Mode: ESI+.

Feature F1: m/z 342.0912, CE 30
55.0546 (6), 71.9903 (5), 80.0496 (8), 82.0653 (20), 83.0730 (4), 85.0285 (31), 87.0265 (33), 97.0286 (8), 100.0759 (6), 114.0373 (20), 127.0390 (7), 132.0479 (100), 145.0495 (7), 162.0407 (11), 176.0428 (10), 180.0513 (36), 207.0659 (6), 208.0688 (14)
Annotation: Best ion formula, uncertain: C15H17O9+. What was isolated is the M+1 isotope of that ion. The spectrum may be mixed. tR 349 s.

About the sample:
Organism: Arabidopsis thaliana
Mass spectrometer: Thermo Q Exactive HF hybrid Orbitrap
Method: HILIC amide, positive mode
Material: plant tissue
Dataset: Arabidopsis Nit1 knockout metabolomics
Repository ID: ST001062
